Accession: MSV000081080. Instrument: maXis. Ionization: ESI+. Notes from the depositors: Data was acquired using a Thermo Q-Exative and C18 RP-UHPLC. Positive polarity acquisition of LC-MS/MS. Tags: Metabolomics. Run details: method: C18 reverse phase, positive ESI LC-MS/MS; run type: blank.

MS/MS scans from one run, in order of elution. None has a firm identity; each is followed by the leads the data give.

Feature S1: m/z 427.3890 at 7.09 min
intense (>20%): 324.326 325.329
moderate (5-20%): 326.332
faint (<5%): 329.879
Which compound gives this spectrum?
Ion C25H51N2O3+, likely [M+H]+ of C25H50N2O3; structure open. This scan alone may not settle the call.
Structure candidates for C25H50N2O3 [M+H]+, most likely first: carboxymethyl-dimethyl-[3-(octadecanoylamino)propyl]azanium, CCCCCCCCCCCCCCCCCC(=O)NCCC[N+](C)(C)CC(=O)[O-] 0.35; CC(C)CCCCCCCCCCCCCCC(=O)NCCC[N+](C)(C)CC(=O)[O-] 0.08; something else 0.57
Assigned peaks: 324.326 C21H42NO+

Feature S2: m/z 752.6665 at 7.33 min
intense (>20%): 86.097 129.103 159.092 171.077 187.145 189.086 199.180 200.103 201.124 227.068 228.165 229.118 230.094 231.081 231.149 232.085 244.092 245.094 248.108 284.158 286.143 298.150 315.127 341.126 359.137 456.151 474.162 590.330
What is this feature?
By mass alone: 171.077 C7H11N2O3+, 159.092 C10H11N2+, 86.097 C5H12N+. No formula scored well. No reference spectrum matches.

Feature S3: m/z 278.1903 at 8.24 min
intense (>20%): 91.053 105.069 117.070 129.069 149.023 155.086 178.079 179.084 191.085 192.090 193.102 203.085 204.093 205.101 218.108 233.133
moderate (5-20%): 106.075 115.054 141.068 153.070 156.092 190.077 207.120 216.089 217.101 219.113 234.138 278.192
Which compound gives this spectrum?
The ion is C20H24N+. This scan alone may not settle the call.
Assigned peaks: 278.192 precursor; 233.133 C18H17+ loss of C2H7N; 205.101 C16H13+ loss of C4H11N; 193.102 C15H13+ loss of C5H11N; 191.085 C15H11+ loss of C5H13N; 178.079 C14H10+•; 155.086 C12H11+; 153.070 C12H9+; 129.069 C10H9+; 117.070 C9H9+; 115.054 C9H7+; 105.069 C8H9+

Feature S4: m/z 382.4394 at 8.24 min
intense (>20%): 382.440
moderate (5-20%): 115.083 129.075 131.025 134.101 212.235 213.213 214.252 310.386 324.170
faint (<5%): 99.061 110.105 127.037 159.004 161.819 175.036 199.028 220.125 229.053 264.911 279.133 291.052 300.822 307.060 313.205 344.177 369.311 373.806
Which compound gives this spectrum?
Tentative composition C26H56N+. This scan alone may not settle the call.

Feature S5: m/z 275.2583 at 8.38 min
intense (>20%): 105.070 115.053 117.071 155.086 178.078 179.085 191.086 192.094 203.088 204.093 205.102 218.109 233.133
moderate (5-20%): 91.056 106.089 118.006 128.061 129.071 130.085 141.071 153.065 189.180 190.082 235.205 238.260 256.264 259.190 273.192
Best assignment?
No formula scored well. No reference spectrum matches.

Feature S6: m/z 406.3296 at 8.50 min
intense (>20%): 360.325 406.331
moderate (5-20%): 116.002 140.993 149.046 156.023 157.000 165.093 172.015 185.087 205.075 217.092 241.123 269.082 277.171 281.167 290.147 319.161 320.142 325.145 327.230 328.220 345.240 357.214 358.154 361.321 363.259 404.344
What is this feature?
Tentative composition C23H45NNaO3+. Another ion of the same compound would help confirm this.

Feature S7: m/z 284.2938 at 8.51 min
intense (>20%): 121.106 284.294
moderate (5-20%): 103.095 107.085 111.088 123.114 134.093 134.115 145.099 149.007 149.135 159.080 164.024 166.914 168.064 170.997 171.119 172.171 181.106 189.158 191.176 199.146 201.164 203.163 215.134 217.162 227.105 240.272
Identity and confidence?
Tentative composition C18H38NO+. This scan alone may not settle the call.

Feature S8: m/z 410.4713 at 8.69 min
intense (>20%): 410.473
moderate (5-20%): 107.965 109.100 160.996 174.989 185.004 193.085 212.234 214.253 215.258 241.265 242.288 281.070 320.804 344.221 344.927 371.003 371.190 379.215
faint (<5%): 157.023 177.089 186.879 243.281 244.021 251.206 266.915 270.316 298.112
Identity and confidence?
Tentative composition C28H60N+. This scan alone may not settle the call.

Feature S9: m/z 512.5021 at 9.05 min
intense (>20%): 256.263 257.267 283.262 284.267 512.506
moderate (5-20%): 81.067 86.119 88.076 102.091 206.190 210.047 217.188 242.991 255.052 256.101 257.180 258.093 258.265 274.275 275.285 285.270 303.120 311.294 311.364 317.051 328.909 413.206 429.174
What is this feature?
The ion is C32H66NO3+. This scan alone may not settle the call.

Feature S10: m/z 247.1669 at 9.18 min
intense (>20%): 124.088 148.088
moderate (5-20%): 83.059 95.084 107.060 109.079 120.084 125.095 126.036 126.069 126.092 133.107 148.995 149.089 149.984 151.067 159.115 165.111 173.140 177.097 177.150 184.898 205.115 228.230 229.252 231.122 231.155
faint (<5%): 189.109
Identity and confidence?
Tentative composition C12H19N6+.
Assigned peaks: 148.088 C8H10N3+ loss of C4H9N3; 124.088 C6H10N3+; 107.060 C6H7N2+

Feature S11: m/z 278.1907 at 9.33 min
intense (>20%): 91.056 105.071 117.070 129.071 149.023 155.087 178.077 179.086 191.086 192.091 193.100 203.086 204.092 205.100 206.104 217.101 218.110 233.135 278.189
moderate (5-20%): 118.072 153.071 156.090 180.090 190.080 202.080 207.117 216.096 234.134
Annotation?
The ion is C20H24N+. This scan alone may not settle the call.

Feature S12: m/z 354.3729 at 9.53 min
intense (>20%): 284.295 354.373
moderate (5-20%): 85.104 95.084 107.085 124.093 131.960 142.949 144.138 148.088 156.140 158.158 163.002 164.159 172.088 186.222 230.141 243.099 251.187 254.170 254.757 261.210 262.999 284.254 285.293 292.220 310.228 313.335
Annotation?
Tentative composition C23H48NO+. This scan alone may not settle the call.

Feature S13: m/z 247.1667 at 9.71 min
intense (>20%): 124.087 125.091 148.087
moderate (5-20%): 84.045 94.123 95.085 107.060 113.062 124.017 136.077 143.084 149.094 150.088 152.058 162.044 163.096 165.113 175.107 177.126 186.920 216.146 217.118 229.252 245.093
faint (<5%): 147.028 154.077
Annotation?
The ion is C12H19N6+. This scan alone may not settle the call.
Assigned peaks: 165.113 C8H13N4+ loss of C4H6N2; 148.087 C8H10N3+ loss of C4H9N3; 124.087 C6H10N3+; 107.060 C6H7N2+; 95.085 C7H11+

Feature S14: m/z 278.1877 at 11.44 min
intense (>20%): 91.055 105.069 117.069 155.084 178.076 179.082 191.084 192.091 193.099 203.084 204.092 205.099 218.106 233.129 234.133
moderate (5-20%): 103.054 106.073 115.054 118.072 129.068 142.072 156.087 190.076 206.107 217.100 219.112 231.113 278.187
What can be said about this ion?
Neutral losses: C2H7N to 233.129. By mass alone: 115.054 C9H7+, 105.069 C8H9+, 103.054 C8H7+, 91.055 C7H7+. No formula scored well. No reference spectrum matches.

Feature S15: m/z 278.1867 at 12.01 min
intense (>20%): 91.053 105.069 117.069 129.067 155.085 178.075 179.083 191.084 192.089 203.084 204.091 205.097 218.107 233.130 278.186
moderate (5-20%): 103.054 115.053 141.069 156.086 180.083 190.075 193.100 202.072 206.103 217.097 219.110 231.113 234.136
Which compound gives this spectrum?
Neutral losses: C2H7N to 233.130. By mass alone: 141.069 C11H9+, 103.054 C8H7+. No formula scored well. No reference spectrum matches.

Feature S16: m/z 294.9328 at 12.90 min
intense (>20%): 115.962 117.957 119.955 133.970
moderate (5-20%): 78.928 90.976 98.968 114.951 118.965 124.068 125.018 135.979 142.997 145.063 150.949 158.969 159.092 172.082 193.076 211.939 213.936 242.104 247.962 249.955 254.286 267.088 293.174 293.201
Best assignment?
Likely inorganic or metal-containing ion.

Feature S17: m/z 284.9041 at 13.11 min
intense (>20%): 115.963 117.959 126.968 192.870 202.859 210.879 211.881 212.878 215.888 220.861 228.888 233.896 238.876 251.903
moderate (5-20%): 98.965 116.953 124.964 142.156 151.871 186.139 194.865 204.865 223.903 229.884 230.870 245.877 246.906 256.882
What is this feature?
Likely inorganic or metal-containing ion.

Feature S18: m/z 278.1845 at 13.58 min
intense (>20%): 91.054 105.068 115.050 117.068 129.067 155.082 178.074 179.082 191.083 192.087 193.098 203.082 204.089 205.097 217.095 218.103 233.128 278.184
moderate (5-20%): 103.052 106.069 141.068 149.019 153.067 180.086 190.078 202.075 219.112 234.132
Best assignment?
By mass alone: 155.082 C7H11N2O2+, 115.050 C4H7N2O2+, 91.054 C7H7+. No formula scored well. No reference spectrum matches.

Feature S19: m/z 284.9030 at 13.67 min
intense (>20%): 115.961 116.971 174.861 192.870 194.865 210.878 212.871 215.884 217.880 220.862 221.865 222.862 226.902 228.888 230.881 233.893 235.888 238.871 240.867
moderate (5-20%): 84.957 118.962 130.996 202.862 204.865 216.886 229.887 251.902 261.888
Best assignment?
Likely inorganic or metal-containing ion.

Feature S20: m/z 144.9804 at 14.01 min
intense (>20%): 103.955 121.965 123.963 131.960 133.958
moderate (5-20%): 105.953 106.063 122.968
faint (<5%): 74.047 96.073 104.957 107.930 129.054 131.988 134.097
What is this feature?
Likely inorganic or metal-containing ion.
